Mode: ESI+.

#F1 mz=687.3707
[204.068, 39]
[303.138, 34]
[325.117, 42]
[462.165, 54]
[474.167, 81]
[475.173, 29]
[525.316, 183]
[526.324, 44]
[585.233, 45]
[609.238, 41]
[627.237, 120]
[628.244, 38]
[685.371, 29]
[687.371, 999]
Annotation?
Best ion formula, uncertain: C36H56NaO11+. It comes off at 4.7 min.

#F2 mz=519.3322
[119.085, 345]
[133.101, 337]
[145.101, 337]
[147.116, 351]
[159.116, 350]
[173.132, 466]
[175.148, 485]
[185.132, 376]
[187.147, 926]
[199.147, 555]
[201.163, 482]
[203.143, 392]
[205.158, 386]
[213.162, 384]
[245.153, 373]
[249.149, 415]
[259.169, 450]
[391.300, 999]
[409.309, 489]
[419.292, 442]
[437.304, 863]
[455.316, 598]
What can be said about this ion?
Tentatively CC1(C)CCC2(C(=O)O)CCC3(C)C(=CCC4C5(C)CC(O)C(O)C(C)(C(=O)O)C5CCC43C)C2C1O or a related isomer (C30H46O7, [M+H]+). Likely class: Prenol lipids. (p = 0.68). It comes off at 4.8 min.
Peak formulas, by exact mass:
m/z 119.085 C9H11+
m/z 133.101 C10H13+
m/z 145.101 C11H13+
m/z 147.116 C11H15+
m/z 159.116 C12H15+
m/z 173.132 C13H17+
m/z 175.148 C13H19+
m/z 185.132 C14H17+
m/z 187.147 C14H19+
m/z 199.147 C15H19+
m/z 201.163 C15H21+
m/z 203.143 C14H19O+
m/z 205.158 C14H21O+
m/z 245.153 C16H21O2+
m/z 249.149 C15H21O3+
m/z 259.169 C17H23O2+
m/z 391.300 C28H39O+ (loss of C2H8O6)
m/z 409.309 C28H41O2+ (loss of C2H6O5)
m/z 419.292 C29H39O2+ (loss of CH8O5)
m/z 437.304 C29H41O3+ (loss of CH6O4)
m/z 455.316 C29H43O4+ (loss of CH2O2 + H2O)
Structure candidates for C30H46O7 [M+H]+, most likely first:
CC1(C)CCC2(C(=O)O)CCC3(C)C(=CCC4C5(C)CC(O)C(O)C(C)(C(=O)O)C5CCC43C)C2C1O (6%)
Corosin, CC1CCC2(C(=O)O)CCC3(C)C(=CCC4C5(C)CC(O)C(O)C(C)(C(=O)O)C5CCC43C)C2C1(C)O (4%)
something else (90%)

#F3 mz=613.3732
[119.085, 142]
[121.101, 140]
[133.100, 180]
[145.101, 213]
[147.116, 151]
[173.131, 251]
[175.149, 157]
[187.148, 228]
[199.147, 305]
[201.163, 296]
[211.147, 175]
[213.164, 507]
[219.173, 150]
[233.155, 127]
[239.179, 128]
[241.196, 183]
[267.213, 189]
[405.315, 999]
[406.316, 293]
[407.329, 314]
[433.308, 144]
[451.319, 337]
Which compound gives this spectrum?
Best ion formula, uncertain: C36H53O8+. (p = 0.56). It comes off at 4.9 min.
Peak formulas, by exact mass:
m/z 119.085 C9H11+
m/z 121.101 C9H13+
m/z 133.100 C10H13+
m/z 145.101 C11H13+
m/z 147.116 C11H15+
m/z 173.131 C13H17+
m/z 175.149 C13H19+
m/z 187.148 C14H19+
m/z 199.147 C15H19+
m/z 201.163 C15H21+
m/z 211.147 C16H19+
m/z 213.164 C16H21+
m/z 219.173 C15H23O+
m/z 239.179 C18H23+
m/z 241.196 C18H25+
m/z 405.315 C29H41O+
m/z 407.329 C29H43O+
m/z 433.308 C30H41O2+ (loss of C6H12O6)
m/z 451.319 C30H43O3+ (loss of C6H10O5)
Structure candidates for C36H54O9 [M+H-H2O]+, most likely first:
2,3,23-Triacetylsericic acid, CC(=O)OCC1(C)C(OC(C)=O)C(OC(C)=O)CC2(C)C1CCC1(C)C2CC=C2C3C(O)C(C)(C)CCC3(C(=O)O)CCC21C (16%)
CC(=O)OCC1(C)C(OC(C)=O)C(OC(C)=O)CC2(C)C1C(O)CC1(C)C2CC=C2C3C(C)C(C)CCC3(C(=O)O)CCC21C (8%)
something else (76%)

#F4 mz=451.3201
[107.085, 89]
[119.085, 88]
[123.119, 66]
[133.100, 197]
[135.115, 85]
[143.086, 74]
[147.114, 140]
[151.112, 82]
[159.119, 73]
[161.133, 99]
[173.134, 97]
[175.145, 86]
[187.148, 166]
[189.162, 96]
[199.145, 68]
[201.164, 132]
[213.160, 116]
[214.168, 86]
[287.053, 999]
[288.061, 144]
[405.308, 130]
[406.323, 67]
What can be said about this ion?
Composition C30H43O3+; not identified further. Much of the strong signal is not assigned to this ion. It comes off at 4.9 min.

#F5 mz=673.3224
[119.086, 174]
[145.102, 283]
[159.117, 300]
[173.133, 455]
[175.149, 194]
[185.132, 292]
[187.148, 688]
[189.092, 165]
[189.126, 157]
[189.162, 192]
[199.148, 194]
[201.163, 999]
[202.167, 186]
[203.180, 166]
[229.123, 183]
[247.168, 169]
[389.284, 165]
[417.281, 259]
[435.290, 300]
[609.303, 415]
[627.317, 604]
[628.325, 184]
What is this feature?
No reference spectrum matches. No formula scored well. Losses from the precursor: CH2O2 to 627.317. Fragments with one fitting formula: 173.133 C13H17+, 159.117 C12H15+, 119.086 C9H11+. It comes off at 5.2 min.

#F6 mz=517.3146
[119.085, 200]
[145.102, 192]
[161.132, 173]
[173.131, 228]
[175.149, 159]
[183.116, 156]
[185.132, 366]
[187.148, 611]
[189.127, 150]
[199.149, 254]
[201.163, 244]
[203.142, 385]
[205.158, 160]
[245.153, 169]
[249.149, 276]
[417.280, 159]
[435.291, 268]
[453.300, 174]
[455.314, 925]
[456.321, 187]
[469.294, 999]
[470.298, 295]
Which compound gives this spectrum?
Ion C30H45O7+, likely [M+H]+ of C30H44O7; structure open. (p = 0.73). It comes off at 5.2 min.
Peak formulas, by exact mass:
m/z 119.085 C9H11+
m/z 145.102 C11H13+
m/z 161.132 C12H17+
m/z 173.131 C13H17+
m/z 175.149 C13H19+
m/z 183.116 C14H15+
m/z 185.132 C14H17+
m/z 187.148 C14H19+
m/z 189.127 C13H17O+
m/z 201.163 C15H21+
m/z 203.142 C14H19O+
m/z 205.158 C14H21O+
m/z 245.153 C16H21O2+
m/z 249.149 C15H21O3+
m/z 417.280 C29H37O2+ (loss of CH8O5)
m/z 435.291 C29H39O3+ (loss of CH6O4)
m/z 453.300 C29H41O4+ (loss of CH2O2 + H2O)
m/z 455.314 C29H43O4+ (loss of CH2O3)
m/z 456.321 C29H44O4+•
m/z 469.294 C29H41O5+ (loss of CH4O2)

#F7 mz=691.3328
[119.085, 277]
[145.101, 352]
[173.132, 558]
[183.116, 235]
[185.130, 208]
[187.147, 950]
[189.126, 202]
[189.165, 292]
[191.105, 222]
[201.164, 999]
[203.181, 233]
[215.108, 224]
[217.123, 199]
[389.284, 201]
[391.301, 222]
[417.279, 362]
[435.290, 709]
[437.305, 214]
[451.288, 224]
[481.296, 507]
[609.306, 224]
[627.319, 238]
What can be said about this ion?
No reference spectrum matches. No formula scored well. Losses from the precursor: CH2O2 + H2O to 627.319. Fragments with one fitting formula: 173.132 C13H17+, 145.101 C11H13+, 119.085 C9H11+. It comes off at 5.2 min.

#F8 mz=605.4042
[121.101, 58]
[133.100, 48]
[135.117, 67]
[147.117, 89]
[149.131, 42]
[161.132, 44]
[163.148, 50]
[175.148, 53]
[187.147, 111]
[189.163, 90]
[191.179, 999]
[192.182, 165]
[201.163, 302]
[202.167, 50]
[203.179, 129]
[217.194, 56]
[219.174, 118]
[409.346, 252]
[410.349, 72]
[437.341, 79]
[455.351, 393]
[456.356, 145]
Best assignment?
[M+H]+ of C35H56O8; probably ziyuglycoside II, CC1CCC2(C(=O)O)CCC3(C)C(=CCC4C5(C)CCC(OC6OCC(O)C(O)C6O)C(C)(C)C5CCC43C)C2C1(C)O or a near isomer. Likely class: Prenol lipids. (p = 0.80). It comes off at 5.2 min.
Peak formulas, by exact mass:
m/z 121.101 C9H13+
m/z 135.117 C10H15+
m/z 147.117 C11H15+
m/z 149.131 C11H17+
m/z 161.132 C12H17+
m/z 163.148 C12H19+
m/z 175.148 C13H19+
m/z 187.147 C14H19+
m/z 189.163 C14H21+
m/z 191.179 C14H23+
m/z 201.163 C15H21+
m/z 203.179 C15H23+
m/z 217.194 C16H25+
m/z 219.174 C15H23O+
m/z 409.346 C29H45O+ (loss of C6H12O7)
m/z 437.341 C30H45O2+ (loss of C5H12O6)
m/z 455.351 C30H47O3+ (loss of C5H10O5)
Structure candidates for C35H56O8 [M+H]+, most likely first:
ziyuglycoside II, CC1CCC2(C(=O)O)CCC3(C)C(=CCC4C5(C)CCC(OC6OCC(O)C(O)C6O)C(C)(C)C5CCC43C)C2C1(C)O (11%)
CC1(C)CCC2(C(=O)O)CCC3(C)C(=CCC4C5(C)CCC(OC6OCC(O)C(O)C6O)C(C)(C)C5CCC43C)C2C1O (7%)
something else (82%)

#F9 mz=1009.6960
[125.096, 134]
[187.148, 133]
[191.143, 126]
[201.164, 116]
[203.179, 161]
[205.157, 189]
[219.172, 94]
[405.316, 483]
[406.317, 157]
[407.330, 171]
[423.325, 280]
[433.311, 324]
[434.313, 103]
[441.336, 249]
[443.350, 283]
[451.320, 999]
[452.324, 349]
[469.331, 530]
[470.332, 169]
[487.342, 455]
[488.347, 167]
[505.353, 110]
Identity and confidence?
Best ion formula, uncertain: C60H97O12+. This ion alone may not settle the call. (p = 0.65). It comes off at 5.6 min.
Peak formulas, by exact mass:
m/z 125.096 C8H13O+
m/z 187.148 C14H19+
m/z 191.143 C13H19O+
m/z 201.164 C15H21+
m/z 203.179 C15H23+
m/z 205.157 C14H21O+
m/z 405.316 C29H41O+
m/z 407.330 C29H43O+
m/z 423.325 C29H43O2+
m/z 433.311 C30H41O2+
m/z 441.336 C29H45O3+
m/z 443.350 C29H47O3+
m/z 451.320 C30H43O3+
m/z 469.331 C30H45O4+
m/z 487.342 C30H47O5+
m/z 505.353 C30H49O6+

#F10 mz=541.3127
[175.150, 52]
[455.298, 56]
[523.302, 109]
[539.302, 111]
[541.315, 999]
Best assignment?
Ion C30H46NaO7+, likely [M+Na]+ of C30H46O7; structure open. It comes off at 5.7 min.

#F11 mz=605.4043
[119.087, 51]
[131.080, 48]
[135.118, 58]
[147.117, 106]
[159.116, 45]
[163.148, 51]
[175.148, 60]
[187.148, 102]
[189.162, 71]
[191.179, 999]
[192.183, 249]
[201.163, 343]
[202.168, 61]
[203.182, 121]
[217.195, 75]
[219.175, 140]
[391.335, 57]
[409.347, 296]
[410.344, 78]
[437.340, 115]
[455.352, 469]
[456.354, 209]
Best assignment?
[M+H]+ of C35H56O8; probably ziyuglycoside II, CC1CCC2(C(=O)O)CCC3(C)C(=CCC4C5(C)CCC(OC6OCC(O)C(O)C6O)C(C)(C)C5CCC43C)C2C1(C)O or a near isomer. Likely class: Prenol lipids. (p = 0.80). It comes off at 6.2 min.
Peak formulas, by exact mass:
m/z 135.118 C10H15+
m/z 147.117 C11H15+
m/z 159.116 C12H15+
m/z 163.148 C12H19+
m/z 175.148 C13H19+
m/z 187.148 C14H19+
m/z 189.162 C14H21+
m/z 191.179 C14H23+
m/z 201.163 C15H21+
m/z 217.195 C16H25+
m/z 219.175 C15H23O+
m/z 391.335 C29H43+
m/z 409.347 C29H45O+ (loss of C6H12O7)
m/z 437.340 C30H45O2+ (loss of C5H12O6)
m/z 455.352 C30H47O3+ (loss of C5H10O5)
Structure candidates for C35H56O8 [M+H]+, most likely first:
ziyuglycoside II, CC1CCC2(C(=O)O)CCC3(C)C(=CCC4C5(C)CCC(OC6OCC(O)C(O)C6O)C(C)(C)C5CCC43C)C2C1(C)O (9%)
CC1(C)CCC2(C(=O)O)CCC3(C)C(=CCC4C5(C)CCC(OC6OCC(O)C(O)C6O)C(C)(C)C5CCC43C)C2C1O (7%)
something else (84%)

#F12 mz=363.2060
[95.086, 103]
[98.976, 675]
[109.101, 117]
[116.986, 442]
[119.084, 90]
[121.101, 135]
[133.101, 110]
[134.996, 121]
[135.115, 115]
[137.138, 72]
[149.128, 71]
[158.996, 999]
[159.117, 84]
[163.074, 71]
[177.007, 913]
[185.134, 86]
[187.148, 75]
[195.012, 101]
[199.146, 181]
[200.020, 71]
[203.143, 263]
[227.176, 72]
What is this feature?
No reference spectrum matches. No formula scored well. Fragments with one fitting formula: 159.117 C12H15+, 149.128 C6H17N2O2+, 133.101 C10H13+, 121.101 C9H13+, 109.101 C8H13+, 95.086 C7H11+. It comes off at 6.3 min.

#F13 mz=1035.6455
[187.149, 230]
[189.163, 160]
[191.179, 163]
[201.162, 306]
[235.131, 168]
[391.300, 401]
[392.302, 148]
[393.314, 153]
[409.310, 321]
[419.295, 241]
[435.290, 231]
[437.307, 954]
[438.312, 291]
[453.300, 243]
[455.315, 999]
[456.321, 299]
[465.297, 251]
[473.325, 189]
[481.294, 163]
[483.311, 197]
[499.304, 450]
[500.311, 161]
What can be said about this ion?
Best ion formula, uncertain: C52H97N2O14P2+. This ion alone may not settle the call. (p = 0.60). It comes off at 6.9 min.
Peak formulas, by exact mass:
m/z 189.163 C14H21+
m/z 191.179 C14H23+
m/z 201.162 C15H21+
m/z 500.311 C26H47NO6P+

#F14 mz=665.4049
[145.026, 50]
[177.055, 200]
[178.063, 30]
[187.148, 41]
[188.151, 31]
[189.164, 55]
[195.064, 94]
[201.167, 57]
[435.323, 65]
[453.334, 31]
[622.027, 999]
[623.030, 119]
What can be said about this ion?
Composition C40H57O8+; not identified further. This scan alone may not settle the call. Much of the strong signal is not assigned to this ion. It comes off at 7.4 min.

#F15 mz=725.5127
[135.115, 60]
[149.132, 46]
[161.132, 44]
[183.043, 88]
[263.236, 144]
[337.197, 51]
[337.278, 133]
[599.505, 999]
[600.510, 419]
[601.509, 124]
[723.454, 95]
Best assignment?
Ion C41H74O8P+, likely [M+H]+ of C41H73O8P; structure open. (p = 0.95). It comes off at 8.1 min.
Peak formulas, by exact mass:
m/z 149.132 C11H17+
m/z 161.132 C12H17+
m/z 183.043 C5H12O5P+
m/z 263.236 C18H31O+
m/z 337.197 C26H25+
m/z 599.505 C39H67O4+ (loss of C2H7O4P)
Structure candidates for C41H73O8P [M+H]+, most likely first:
CCCCCC=CCC=CCCCCCCCC(=O)OCC(COP(=O)(O)OCC)OC(=O)CCCCCCCC=CCC=CCCCCC (30%)
CCC=CCC=CCC=CCCCCCCCCCC(=O)OC(COC(=O)CCCCCCCC=CCCCCCC)COP(=O)(O)OCC (9%)
something else (61%)

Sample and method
Source given for the study: food metagenome
Instrument: maXis
Method: C18 reverse phase UHPLC, ESI positive, Bruker maXis impact HD
Food category: food_source_plant
Setting: solid material, frozen
Material: Blackberries_raw
Extract: ethanol-water (19:1)
Dataset: GFOP - Food - Beverage - Data set 1
Tags: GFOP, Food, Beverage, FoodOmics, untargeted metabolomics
